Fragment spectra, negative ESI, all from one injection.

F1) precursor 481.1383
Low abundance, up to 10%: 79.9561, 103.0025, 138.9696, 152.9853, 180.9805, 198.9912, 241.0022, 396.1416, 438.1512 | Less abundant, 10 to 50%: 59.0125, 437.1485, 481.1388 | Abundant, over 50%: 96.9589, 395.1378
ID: Losses from the precursor: CO2 to 437.1485, C3H2O3 to 395.1378. No confident formula. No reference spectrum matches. Collision energy 27.5.

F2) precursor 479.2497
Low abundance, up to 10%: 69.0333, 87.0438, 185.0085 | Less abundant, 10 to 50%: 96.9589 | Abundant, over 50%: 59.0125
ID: Best ion formula, uncertain: C22H39O11-. This spectrum alone may not be enough to confirm it. Collision energy 27.5.

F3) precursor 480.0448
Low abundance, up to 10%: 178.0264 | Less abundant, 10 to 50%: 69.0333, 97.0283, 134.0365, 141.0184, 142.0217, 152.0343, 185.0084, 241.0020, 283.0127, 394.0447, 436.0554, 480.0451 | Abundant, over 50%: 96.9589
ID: Losses from the precursor: CO2 to 436.0554, C3H2O3 to 394.0447. No confident formula. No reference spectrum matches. Collision energy 27.5.

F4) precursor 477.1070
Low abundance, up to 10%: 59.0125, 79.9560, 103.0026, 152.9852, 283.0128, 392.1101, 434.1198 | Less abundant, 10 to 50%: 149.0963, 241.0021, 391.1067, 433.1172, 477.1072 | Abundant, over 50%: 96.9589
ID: Likely formula C19H26O12S ([M-H]-, ion C19H25O12S-). Collision energy 27.5.

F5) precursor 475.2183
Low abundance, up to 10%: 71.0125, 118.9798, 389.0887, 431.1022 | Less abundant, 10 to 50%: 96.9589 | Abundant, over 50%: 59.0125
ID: Best ion formula, uncertain: C22H35O11-. This spectrum alone may not be enough to confirm it. Collision energy 27.5.

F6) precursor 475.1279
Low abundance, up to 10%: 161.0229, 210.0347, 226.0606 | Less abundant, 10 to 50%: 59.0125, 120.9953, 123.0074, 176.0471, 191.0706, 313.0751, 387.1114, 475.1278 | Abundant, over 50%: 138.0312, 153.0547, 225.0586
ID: Losses from the precursor: C6H10O5 to 313.0751. By mass alone: 138.0312 C5H4N3O2-. No confident formula. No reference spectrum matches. Collision energy 27.5.

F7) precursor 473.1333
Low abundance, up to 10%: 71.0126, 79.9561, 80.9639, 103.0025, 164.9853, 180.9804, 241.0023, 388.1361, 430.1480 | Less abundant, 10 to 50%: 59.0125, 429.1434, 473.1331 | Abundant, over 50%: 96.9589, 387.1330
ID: Likely formula C17H30O13S ([M-H]-, ion C17H29O13S-). Confidence 0.98. Collision energy 27.5.
Annotated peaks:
  473.1331 C17H29O13S- precursor
  429.1434 C16H29O11S-
  387.1330 C14H27O10S-

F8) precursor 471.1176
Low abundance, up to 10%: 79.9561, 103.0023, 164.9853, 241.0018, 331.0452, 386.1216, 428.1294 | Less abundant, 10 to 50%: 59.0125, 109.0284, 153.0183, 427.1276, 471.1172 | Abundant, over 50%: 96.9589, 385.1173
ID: Likely formula C17H28O13S ([M-H]-, ion C17H27O13S-). Collision energy 27.5.

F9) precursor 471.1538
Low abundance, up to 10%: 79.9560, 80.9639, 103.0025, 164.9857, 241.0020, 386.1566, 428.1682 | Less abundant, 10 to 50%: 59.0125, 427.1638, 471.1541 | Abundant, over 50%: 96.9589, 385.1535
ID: Losses from the precursor: CO2 to 427.1638, C3H2O3 to 385.1535. No confident formula. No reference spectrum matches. Collision energy 27.5.

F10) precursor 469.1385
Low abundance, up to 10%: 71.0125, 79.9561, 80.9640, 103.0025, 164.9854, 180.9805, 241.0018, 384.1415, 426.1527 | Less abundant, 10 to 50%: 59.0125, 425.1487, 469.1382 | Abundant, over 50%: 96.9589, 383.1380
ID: Losses from the precursor: CO2 to 425.1487, C3H2O3 to 383.1380. No confident formula. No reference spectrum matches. Collision energy 27.5.

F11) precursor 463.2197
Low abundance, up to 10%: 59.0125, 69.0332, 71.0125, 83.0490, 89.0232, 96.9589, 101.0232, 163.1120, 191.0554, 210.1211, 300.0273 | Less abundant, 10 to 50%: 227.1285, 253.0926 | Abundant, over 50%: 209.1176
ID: Formula candidates: C22H31N4O7- (score 0.12, explains 77%). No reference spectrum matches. Collision energy 27.5.

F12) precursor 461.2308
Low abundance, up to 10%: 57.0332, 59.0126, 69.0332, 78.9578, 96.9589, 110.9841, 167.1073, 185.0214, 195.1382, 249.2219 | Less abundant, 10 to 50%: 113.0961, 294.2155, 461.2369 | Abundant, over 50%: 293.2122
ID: Likely formula C22H39O8P ([M-H]-, ion C22H38O8P-). Likely class: Glycerophospholipids. Confidence 0.85. Collision energy 27.5.
Ranked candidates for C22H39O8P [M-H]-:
  0.15 CCC=CCC1OC1CC=CCCCCCCCC(=O)OCC(O)COP(=O)(O)OC (in silico)
  0.07 CCCCCC(=O)C=CC=CCCCCCCCC(=O)OCC(O)COP(=O)(O)OC (in silico)
  0.78 not listed
Annotated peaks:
  461.2369 C22H38O8P- precursor
  293.2122 C18H29O3-
  185.0214 C4H10O6P-

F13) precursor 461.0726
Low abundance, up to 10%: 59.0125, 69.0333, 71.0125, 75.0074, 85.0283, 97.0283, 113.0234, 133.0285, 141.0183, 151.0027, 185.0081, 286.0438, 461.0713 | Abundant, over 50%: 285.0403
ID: Losses from the precursor: C6H8O6 to 285.0403. No confident formula. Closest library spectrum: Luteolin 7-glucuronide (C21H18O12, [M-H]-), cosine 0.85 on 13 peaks; too weak to name it. Collision energy 27.5.

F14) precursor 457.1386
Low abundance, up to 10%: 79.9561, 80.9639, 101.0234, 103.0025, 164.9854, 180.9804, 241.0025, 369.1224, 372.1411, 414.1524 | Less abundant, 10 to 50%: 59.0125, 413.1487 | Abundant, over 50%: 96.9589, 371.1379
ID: Best ion formula, uncertain: C17H29O12S-. Collision energy 27.5.

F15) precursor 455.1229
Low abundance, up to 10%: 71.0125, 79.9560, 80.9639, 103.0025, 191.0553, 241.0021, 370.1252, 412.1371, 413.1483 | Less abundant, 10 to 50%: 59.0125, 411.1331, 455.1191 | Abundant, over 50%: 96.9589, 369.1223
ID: Losses from the precursor: CO2 to 411.1331, C3H2O3 to 369.1223. No confident formula. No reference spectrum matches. Collision energy 27.5.

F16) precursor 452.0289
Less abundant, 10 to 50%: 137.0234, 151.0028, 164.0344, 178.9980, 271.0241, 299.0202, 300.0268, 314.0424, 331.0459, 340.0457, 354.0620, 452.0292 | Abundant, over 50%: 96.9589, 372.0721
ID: Best ion formula, uncertain: C18H14NO11S-. Confidence 0.58. Collision energy 27.5.
Annotated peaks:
  452.0292 C18H14NO11S- precursor
  372.0721 C18H14NO8-
  354.0620 C18H12NO7-
  340.0457 C17H10NO7-
  331.0459 C16H11O8-

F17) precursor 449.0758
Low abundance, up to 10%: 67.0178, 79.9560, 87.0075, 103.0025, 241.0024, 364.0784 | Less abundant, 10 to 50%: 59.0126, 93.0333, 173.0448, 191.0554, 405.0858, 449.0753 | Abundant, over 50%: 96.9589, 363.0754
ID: Losses from the precursor: CO2 to 405.0858, C3H2O3 to 363.0754. No confident formula. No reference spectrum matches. Collision energy 27.5.

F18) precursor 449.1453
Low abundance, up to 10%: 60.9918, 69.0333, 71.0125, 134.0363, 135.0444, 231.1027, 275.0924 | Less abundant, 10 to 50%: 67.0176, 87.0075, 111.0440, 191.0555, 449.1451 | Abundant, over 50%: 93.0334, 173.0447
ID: Best ion formula, uncertain: C22H25O10-. This spectrum alone may not be enough to confirm it. Collision energy 27.5.

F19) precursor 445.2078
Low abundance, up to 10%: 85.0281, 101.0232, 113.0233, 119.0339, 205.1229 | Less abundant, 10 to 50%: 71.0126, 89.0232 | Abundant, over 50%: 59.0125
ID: Best ion formula, uncertain: C21H33O10-. This spectrum alone may not be enough to confirm it. Collision energy 27.5.

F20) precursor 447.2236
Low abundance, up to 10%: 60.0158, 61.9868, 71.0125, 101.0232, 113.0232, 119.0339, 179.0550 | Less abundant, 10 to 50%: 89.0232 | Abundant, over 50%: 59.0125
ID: Best ion formula, uncertain: C21H35O10-. This spectrum alone may not be enough to confirm it. Collision energy 27.5.

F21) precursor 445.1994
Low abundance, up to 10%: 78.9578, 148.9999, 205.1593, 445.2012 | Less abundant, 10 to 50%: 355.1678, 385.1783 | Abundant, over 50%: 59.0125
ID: Losses from the precursor: C2H4O2 to 385.1783. No confident formula. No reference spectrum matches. Collision energy 27.5.

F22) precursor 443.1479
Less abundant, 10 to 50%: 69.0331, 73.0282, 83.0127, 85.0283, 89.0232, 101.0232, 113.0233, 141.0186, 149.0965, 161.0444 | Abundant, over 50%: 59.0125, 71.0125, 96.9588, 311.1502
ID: Best ion formula, uncertain: C20H20FN6O5-. Confidence 0.80. Collision energy 27.5.
Annotated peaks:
  113.0233 C3H3N3O2-•

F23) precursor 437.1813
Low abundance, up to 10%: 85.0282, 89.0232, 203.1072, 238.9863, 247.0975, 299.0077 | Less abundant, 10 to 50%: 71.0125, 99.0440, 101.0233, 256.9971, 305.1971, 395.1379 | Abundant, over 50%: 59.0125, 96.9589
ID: The ion is C22H29O9-. Collision energy 27.5.

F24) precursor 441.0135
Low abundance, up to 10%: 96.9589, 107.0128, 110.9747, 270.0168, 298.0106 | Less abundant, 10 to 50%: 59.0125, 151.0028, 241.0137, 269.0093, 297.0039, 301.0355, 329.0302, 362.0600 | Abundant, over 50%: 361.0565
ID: Best ion formula, uncertain: C17H13O12S-. Confidence 0.83. Collision energy 27.5.
Annotated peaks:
  361.0565 C17H13O9-
  329.0302 C16H9O8-
  301.0355 C15H9O7-

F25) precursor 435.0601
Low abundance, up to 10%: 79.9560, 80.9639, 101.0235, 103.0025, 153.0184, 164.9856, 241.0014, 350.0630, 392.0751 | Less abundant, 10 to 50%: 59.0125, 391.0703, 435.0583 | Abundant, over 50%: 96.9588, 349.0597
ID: Losses from the precursor: CO2 to 391.0703, C3H2O3 to 349.0597. No confident formula. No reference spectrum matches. Collision energy 27.5.

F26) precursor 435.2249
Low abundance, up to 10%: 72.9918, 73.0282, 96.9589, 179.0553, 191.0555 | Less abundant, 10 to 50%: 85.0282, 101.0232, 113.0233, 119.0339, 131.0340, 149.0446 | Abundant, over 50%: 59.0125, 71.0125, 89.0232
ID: Formula candidates: C21H31N4O6- (score 0.10, explains 94%). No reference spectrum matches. Collision energy 27.5.

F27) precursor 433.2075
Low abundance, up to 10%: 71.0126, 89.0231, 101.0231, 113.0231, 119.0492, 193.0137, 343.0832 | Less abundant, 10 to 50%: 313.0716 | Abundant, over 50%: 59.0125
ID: The ion is C20H33O10-. Collision energy 27.5.

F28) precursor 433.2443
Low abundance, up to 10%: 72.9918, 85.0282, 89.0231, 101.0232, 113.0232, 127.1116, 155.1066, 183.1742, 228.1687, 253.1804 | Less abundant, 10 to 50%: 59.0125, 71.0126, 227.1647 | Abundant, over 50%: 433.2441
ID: Formula candidates: C22H33N4O5- (score 0.16, explains 85%). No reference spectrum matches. Collision energy 27.5.

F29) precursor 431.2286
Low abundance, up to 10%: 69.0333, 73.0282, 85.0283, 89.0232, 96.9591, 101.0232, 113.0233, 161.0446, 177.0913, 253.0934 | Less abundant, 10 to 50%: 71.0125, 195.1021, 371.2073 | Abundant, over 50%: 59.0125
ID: Best ion formula, uncertain: C21H35O9-. This spectrum alone may not be enough to confirm it. Collision energy 27.5.

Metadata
Source given for the study: Oenanthe javanica
Instrument: Q Exactive
Dataset: Reference metabolome of Oenanthe javanica, several tissues, redundant spectra removed
